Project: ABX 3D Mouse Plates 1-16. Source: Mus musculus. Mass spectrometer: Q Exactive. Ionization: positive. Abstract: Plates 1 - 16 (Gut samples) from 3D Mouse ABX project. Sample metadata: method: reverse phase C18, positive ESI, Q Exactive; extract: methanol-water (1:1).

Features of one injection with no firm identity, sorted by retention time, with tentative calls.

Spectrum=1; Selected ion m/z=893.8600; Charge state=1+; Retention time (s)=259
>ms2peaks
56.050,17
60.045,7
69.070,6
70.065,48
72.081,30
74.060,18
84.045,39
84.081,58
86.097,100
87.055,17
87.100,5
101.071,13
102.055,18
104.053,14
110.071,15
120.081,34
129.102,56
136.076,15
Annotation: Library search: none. Formula: undetermined. By mass alone: 136.076 C8H10NO+, 120.081 C8H10N+, 110.071 C5H8N3+, 102.055 C4H8NO2+, 101.071 C4H9N2O+, 87.055 C3H7N2O+, 86.097 C5H12N+, 84.081 C5H10N+, 84.045 C4H6NO+, 74.060 C3H8NO+, 72.081 C4H10N+, 70.065 C4H8N+, 69.070 C5H9+, 60.045 C2H6NO+, 56.050 C3H6N+. Often a marker: 120.081 (phenylalanine immonium), 110.071 (histidine immonium), 86.097 (leucine or isoleucine immonium); isomers are possible.

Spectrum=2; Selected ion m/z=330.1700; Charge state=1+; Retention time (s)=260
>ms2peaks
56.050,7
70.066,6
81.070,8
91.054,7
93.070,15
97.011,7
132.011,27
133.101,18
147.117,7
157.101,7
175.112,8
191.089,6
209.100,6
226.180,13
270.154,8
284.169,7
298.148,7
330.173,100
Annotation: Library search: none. Formula: undetermined. By mass alone: 157.101 C12H13+, 147.117 C11H15+, 133.101 C10H13+, 93.070 C7H9+, 91.054 C7H7+, 81.070 C6H9+, 70.066 C4H8N+, 56.050 C3H6N+. Often a marker: 91.054 (benzyl or tropylium), 70.066 (proline immonium); isomers are possible.

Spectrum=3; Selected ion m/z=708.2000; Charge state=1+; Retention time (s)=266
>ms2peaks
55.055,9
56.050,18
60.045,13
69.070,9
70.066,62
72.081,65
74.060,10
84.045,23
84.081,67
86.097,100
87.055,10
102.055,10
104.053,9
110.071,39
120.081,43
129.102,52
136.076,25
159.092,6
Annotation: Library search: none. Formula: undetermined. By mass alone: 159.092 C10H11N2+, 136.076 C8H10NO+, 120.081 C8H10N+, 110.071 C5H8N3+, 102.055 C4H8NO2+, 87.055 C3H7N2O+, 86.097 C5H12N+, 84.081 C5H10N+, 84.045 C4H6NO+, 74.060 C3H8NO+, 72.081 C4H10N+, 70.066 C4H8N+, 69.070 C5H9+, 60.045 C2H6NO+, 56.050 C3H6N+, 55.055 C4H7+. Often a marker: 136.076 (tyrosine immonium), 120.081 (phenylalanine immonium), 110.071 (histidine immonium); isomers are possible.

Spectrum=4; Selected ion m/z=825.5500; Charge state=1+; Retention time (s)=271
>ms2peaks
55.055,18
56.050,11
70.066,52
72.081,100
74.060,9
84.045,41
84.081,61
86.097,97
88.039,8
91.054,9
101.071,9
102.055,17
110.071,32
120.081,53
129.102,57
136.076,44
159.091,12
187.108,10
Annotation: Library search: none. Formula: undetermined. By mass alone: 159.091 C10H11N2+, 136.076 C8H10NO+, 120.081 C8H10N+, 110.071 C5H8N3+, 102.055 C4H8NO2+, 101.071 C4H9N2O+, 91.054 C7H7+, 88.039 C3H6NO2+, 86.097 C5H12N+, 84.081 C5H10N+, 84.045 C4H6NO+, 74.060 C3H8NO+, 72.081 C4H10N+, 70.066 C4H8N+, 56.050 C3H6N+, 55.055 C4H7+. Often a marker: 136.076 (tyrosine immonium), 120.081 (phenylalanine immonium), 110.071 (histidine immonium); isomers are possible.

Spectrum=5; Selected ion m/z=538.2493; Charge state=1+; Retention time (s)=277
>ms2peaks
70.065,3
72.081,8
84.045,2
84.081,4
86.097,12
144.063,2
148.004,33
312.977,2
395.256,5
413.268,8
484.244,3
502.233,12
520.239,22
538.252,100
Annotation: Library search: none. Formula: undetermined. Losses from the precursor: H2O to 520.239. By mass alone: 86.097 C5H12N+, 84.081 C5H10N+, 84.045 C4H6NO+, 72.081 C4H10N+, 70.065 C4H8N+. Often a marker: 86.097 (leucine or isoleucine immonium); isomers are possible.

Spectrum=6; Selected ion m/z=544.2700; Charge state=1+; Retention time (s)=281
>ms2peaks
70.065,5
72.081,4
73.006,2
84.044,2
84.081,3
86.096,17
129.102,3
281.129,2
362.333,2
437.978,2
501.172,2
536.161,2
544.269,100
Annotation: Best ion formula, uncertain: C28H43NNaO6S+. This ion alone may not settle the call. Estimated probability 0.66.
Peaks: 544.269 C28H43NNaO6S+ precursor; 86.096 C5H12N+; 84.081 C5H10N+; 84.044 C4H6NO+; 72.081 C4H10N+; 70.065 C4H8N+

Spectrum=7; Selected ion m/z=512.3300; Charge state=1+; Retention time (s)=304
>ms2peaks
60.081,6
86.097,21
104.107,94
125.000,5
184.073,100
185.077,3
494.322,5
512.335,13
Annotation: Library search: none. Formula: undetermined. By mass alone: 104.107 C5H14NO+, 86.097 C5H12N+, 60.081 C3H10N+. Often a marker: 104.107 (choline); isomers are possible.

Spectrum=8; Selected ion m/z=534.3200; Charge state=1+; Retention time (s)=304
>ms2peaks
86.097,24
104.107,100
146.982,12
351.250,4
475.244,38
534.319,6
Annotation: Tentatively the lipid LPC 16:0;O (C24H50NO8P, [M+Na]+). Estimated probability 0.97.
Peaks: 534.319 C24H50NNaO8P+ precursor; 475.244 C21H41NaO8P+ loss of C3H9N; 351.250 C19H36NaO4+ loss of C5H14NO4P; 146.982 C2H5NaO4P+; 104.107 C5H14NO+; 86.097 C5H12N+

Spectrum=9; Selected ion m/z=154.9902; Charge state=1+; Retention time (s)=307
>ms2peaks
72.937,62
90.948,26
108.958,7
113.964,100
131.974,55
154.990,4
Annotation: Reads as inorganic or metal-containing ion. Estimated probability 0.80.

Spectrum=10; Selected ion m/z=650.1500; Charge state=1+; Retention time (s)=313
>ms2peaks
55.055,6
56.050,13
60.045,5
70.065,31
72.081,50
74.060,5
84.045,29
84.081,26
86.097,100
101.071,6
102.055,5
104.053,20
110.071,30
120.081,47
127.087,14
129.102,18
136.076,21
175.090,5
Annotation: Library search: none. Formula: undetermined. By mass alone: 136.076 C8H10NO+, 127.087 C6H11N2O+, 120.081 C8H10N+, 110.071 C5H8N3+, 102.055 C4H8NO2+, 101.071 C4H9N2O+, 86.097 C5H12N+, 84.081 C5H10N+, 84.045 C4H6NO+, 74.060 C3H8NO+, 72.081 C4H10N+, 70.065 C4H8N+, 56.050 C3H6N+, 55.055 C4H7+. Often a marker: 136.076 (tyrosine immonium), 120.081 (phenylalanine immonium), 110.071 (histidine immonium); isomers are possible.

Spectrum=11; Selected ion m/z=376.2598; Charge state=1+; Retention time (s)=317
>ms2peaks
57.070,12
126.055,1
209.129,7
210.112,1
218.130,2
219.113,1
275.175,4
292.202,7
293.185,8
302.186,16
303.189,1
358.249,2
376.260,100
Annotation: Likely CC(C)(C)C(=O)Nc1cc(NC(=O)C(C)(C)C)cc(NC(=O)C(C)(C)C)c1 (C21H33N3O3, [M+H]+). Likely class: Benzene and substituted derivatives. Estimated probability 0.76.
Possible structures for C21H33N3O3 [M+H]+ (probability): CC(C)(C)C(=O)Nc1cc(NC(=O)C(C)(C)C)cc(NC(=O)C(C)(C)C)c1: 0.76; none of these: 0.24
Peaks: 376.260 C21H34N3O3+ precursor; 358.249 C21H32N3O2+ loss of H2O; 302.186 C17H24N3O2+ loss of C4H10O; 293.185 C16H25N2O3+ loss of C5H9N; 292.202 C16H26N3O2+ loss of C5H8O; 275.175 C16H23N2O2+ loss of C5H11NO; 219.113 C12H15N2O2+ loss of C9H19NO; 218.130 C12H16N3O+ loss of C9H18O2; 210.112 C11H16NO3+ loss of C10H18N2; 209.129 C11H17N2O2+ loss of C10H17NO; 57.070 C4H9+

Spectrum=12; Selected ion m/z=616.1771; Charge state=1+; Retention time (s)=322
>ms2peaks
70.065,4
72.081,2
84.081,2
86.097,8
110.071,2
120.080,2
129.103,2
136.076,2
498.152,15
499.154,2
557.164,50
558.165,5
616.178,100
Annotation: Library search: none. Formula: undetermined. By mass alone: 86.097 C5H12N+, 70.065 C4H8N+. Often a marker: 86.097 (leucine or isoleucine immonium); isomers are possible.

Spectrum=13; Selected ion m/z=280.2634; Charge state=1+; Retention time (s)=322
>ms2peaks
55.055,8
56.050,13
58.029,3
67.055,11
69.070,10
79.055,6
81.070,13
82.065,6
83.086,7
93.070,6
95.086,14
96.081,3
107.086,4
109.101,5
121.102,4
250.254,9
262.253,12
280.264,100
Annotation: Tentatively the lipid SPB 18:2;O2 (C18H35NO2, [M+H-H2O]+). Estimated probability 0.67.
Peaks: 280.264 C18H34NO+ precursor; 262.253 C18H32N+ loss of H2O; 250.254 C17H32N+ loss of CH2O; 121.102 C9H13+ loss of C9H21NO; 109.101 C8H13+ loss of C10H21NO; 107.086 C8H11+ loss of C10H23NO; 96.081 C6H10N+ loss of C12H24O; 95.086 C7H11+ loss of C11H23NO; 93.070 C7H9+ loss of C11H25NO; 83.086 C6H11+ loss of C12H23NO; 82.065 C5H8N+ loss of C13H26O; 81.070 C6H9+ loss of C12H25NO; 79.055 C6H7+; 69.070 C5H9+; 67.055 C5H7+; 58.029 C2H4NO+; 56.050 C3H6N+; 55.055 C4H7+

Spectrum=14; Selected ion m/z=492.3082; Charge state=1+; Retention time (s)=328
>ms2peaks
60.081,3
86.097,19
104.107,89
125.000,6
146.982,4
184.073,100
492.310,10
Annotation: Tentatively the lipid LPC 16:2 (C24H46NO7P, [M+H]+). Estimated probability 0.66.
Peaks: 492.310 C24H47NO7P+ precursor; 184.073 C5H15NO4P+; 125.000 C2H6O4P+; 104.107 C5H14NO+; 86.097 C5H12N+

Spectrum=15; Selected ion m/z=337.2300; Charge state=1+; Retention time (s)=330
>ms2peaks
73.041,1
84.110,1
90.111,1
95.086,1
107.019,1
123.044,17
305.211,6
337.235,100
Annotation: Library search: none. Formula: undetermined. By mass alone: 123.044 C7H7O2+, 95.086 C7H11+.

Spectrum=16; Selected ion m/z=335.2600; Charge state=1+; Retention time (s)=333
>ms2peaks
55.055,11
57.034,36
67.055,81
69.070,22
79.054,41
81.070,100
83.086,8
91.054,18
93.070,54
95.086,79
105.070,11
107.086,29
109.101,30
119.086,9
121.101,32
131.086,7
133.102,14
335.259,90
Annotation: Tentatively the lipid MG 18:3 (C21H36O4, [M+H-H2O]+). Estimated probability 0.68.
Peaks: 335.259 C21H35O3+ precursor; 133.102 C10H13+; 131.086 C10H11+; 121.101 C9H13+; 119.086 C9H11+; 109.101 C8H13+; 107.086 C8H11+; 105.070 C8H9+; 95.086 C7H11+; 93.070 C7H9+; 91.054 C7H7+; 83.086 C6H11+; 81.070 C6H9+; 79.054 C6H7+; 69.070 C5H9+; 67.055 C5H7+; 57.034 C3H5O+; 55.055 C4H7+

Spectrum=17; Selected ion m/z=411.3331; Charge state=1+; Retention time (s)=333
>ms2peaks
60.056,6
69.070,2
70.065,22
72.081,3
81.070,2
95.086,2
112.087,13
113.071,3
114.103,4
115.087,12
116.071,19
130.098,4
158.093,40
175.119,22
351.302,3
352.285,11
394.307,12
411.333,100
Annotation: Tentatively the lipid FA 16:1 amide of arginine (C22H42N4O3, [M+H]+). Estimated probability 0.79.
Peaks: 411.333 C22H43N4O3+ precursor; 394.307 C22H40N3O3+ loss of NH3; 352.285 C21H38NO3+ loss of CH5N3; 351.302 C21H39N2O2+ loss of CH4N2O; 175.119 C6H15N4O2+; 158.093 C6H12N3O2+; 130.098 C5H12N3O+; 116.071 C5H10NO2+; 115.087 C5H11N2O+; 114.103 C5H12N3+; 113.071 C5H9N2O+; 112.087 C5H10N3+; 95.086 C7H11+; 81.070 C6H9+; 72.081 C4H10N+; 70.065 C4H8N+; 69.070 C5H9+

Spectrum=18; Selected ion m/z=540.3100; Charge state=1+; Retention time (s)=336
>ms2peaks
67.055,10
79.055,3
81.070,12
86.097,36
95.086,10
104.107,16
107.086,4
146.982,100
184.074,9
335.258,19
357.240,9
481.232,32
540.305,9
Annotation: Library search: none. Formula: undetermined. By mass alone: 104.107 C5H14NO+, 95.086 C7H11+, 86.097 C5H12N+, 81.070 C6H9+, 67.055 C5H7+. Often a marker: 104.107 (choline); isomers are possible.

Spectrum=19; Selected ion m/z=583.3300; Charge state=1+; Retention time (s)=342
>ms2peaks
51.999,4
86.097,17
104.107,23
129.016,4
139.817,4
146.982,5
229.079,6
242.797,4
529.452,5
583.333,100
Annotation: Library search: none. Formula: undetermined. By mass alone: 104.107 C5H14NO+, 86.097 C5H12N+. Often a marker: 104.107 (choline), 86.097 (leucine or isoleucine immonium); isomers are possible.

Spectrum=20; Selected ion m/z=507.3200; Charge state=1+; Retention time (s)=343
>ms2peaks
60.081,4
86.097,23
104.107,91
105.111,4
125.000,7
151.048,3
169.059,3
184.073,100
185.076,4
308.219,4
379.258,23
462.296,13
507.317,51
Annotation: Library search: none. Formula: undetermined. By mass alone: 104.107 C5H14NO+, 86.097 C5H12N+. Often a marker: 104.107 (choline); isomers are possible.

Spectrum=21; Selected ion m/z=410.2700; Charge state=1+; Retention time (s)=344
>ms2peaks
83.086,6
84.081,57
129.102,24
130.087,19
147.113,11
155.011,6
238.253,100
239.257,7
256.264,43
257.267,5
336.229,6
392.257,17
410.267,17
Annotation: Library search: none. Candidate ion formulas, none certain: C26H36NO3+ (59% of fragment height). If C26H36NO3+: main product ions: 130.087 C6H12NO2+, 84.081 C5H10N+, 83.086 C6H11+.

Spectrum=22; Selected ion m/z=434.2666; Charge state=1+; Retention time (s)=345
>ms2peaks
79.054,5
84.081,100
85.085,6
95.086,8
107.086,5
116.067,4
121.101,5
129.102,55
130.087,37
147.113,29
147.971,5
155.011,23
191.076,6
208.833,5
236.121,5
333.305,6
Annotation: Tentatively the lipid CAR 16:2 (C23H41NO4, [M+K]+). This ion alone may not settle the call. Estimated probability 0.60.
Peaks: 155.011 C5H8KO3+; 130.087 C6H12NO2+; 121.101 C9H13+; 107.086 C8H11+; 95.086 C7H11+; 84.081 C5H10N+; 79.054 C6H7+

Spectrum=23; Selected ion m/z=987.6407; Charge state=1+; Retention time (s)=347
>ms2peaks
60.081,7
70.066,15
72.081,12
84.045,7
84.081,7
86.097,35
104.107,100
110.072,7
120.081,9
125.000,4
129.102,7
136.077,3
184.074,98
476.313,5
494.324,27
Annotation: Best ion formula, uncertain: C48H97N2O14P2+. Likely class: Glycerophospholipids. Estimated probability 0.88.
Peaks: 494.324 C24H49NO7P+; 476.313 C24H47NO6P+; 184.074 C5H15NO4P+; 120.081 C8H10N+; 104.107 C5H14NO+; 86.097 C5H12N+; 84.081 C5H10N+; 84.045 C4H6NO+; 72.081 C4H10N+; 70.066 C4H8N+; 60.081 C3H10N+

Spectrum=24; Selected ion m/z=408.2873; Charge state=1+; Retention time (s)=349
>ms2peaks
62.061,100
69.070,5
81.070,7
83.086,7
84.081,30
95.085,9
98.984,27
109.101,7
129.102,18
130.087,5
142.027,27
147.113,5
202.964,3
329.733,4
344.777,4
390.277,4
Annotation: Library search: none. Candidate ion formulas, none certain: C20H43NO5P+ (78% of fragment height); C22H38N3O4+ (77% of fragment height). The first would be C20H42NO5P as [M+H]+. If C20H43NO5P+: fragments: 142.027 C2H9NO4P+, 130.087 C6H12NO2+, 109.101 C8H13+, 98.984 H4O4P+, 95.085 C7H11+, 84.081 C5H10N+, 83.086 C6H11+, 81.070 C6H9+, 69.070 C5H9+, 62.061 C2H8NO+.

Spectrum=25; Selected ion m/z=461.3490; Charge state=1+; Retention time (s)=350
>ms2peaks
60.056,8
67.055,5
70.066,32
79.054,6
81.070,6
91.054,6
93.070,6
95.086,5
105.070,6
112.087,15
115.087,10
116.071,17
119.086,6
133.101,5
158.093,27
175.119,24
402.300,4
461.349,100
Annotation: Probably FA 20:4 amide of arginine, C26H44N4O3, as [M+H]+. Estimated probability 0.79.
Peaks: 461.349 C26H45N4O3+ precursor; 402.300 C25H40NO3+ loss of CH5N3; 175.119 C6H15N4O2+; 158.093 C6H12N3O2+; 133.101 C10H13+; 119.086 C9H11+; 116.071 C5H10NO2+; 115.087 C5H11N2O+; 112.087 C5H10N3+; 105.070 C8H9+; 95.086 C7H11+; 93.070 C7H9+; 91.054 C7H7+; 81.070 C6H9+; 79.054 C6H7+; 70.066 C4H8N+; 67.055 C5H7+
